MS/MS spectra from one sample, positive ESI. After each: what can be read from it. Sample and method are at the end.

{"spectrum": "S1", "pepmass": 644.4952, "precursor_charge": "1+", "productMz": [257.2484, 221.1388, 177.1125, 175.0972, 169.1956, 135.1015, 133.0863, 131.0705, 117.0912, 111.1170, 97.1013], "intensity": [43, 36, 291, 24, 30, 21, 999, 45, 89, 32, 39], "annotation": ["C16H33O2+", "", "C8H17O4+", "", "", "", "C6H13O3+", "C6H11O3+", "C6H13O2+", "", ""]}
Call: [M+NH4]+ of C32H66O11; a weak lead is CCCCCCCCCCCCOCCOCCOCCOCCOCCOCCOCCOCCOCCOCCO or something close to it. Class: Organooxygen compounds. Eluted at 6.9 min.
Ranked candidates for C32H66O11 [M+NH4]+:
  CCCCCCCCCCCCOCCOCCOCCOCCOCCOCCOCCOCCOCCOCCO, p=70%
  other, p=30%

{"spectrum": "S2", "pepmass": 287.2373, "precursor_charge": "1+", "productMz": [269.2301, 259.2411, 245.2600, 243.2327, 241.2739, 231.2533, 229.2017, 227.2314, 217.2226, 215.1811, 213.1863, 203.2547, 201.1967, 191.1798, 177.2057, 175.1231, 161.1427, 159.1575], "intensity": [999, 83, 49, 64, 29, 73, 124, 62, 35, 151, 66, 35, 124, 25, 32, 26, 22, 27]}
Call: Tentative composition C20H31O+. Eluted at 7.0 min.

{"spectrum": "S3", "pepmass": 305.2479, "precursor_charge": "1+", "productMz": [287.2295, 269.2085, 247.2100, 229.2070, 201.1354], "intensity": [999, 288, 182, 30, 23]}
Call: Composition C20H33O2+; not identified further. A better scan would help confirm this. Much of the strong signal is not assigned to this ion. Eluted at 7.0 min.

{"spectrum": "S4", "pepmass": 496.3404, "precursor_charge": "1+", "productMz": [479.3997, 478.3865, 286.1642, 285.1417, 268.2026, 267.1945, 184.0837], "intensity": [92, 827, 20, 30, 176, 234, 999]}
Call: Tentative composition C24H51NO7P+. A better scan would help confirm this. Much of the strong signal is not assigned to this ion. Eluted at 7.2 min.

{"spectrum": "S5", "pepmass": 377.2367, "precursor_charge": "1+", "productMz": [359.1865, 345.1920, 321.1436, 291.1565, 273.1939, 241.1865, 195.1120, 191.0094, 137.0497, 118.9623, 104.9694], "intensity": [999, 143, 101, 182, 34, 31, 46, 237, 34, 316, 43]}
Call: Composition C19H37O5S+; not identified further. A better scan would help confirm this. Much of the strong signal is not assigned to this ion. Eluted at 7.3 min.

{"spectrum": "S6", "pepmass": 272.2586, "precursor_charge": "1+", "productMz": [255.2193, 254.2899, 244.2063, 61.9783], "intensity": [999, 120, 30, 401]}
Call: Composition C16H34NO2+; not identified further. Eluted at 7.3 min.

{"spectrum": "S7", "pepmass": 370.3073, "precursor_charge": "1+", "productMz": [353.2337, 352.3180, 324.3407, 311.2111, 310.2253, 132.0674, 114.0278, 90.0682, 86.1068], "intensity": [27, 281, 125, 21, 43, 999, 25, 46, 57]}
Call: C20H40N3O3+; most likely C20H39N3O3 as [M+H]+. No structure assigned. A better scan would help confirm this. Eluted at 7.4 min.

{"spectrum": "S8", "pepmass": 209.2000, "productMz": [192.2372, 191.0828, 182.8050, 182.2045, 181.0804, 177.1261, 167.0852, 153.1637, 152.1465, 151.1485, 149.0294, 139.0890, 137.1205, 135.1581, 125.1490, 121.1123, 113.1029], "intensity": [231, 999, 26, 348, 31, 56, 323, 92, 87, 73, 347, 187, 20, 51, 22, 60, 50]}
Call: Low-mass fragments fit 153.1637 C11H21+, 151.1485 C11H19+. Eluted at 7.7 min.

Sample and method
Species: Homo sapiens
Instrument: LTQ Velos ETD
Clinical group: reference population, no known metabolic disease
Material: cerebrospinal fluid
Method: LC-MS/MS lipidomics, positive mode
Title: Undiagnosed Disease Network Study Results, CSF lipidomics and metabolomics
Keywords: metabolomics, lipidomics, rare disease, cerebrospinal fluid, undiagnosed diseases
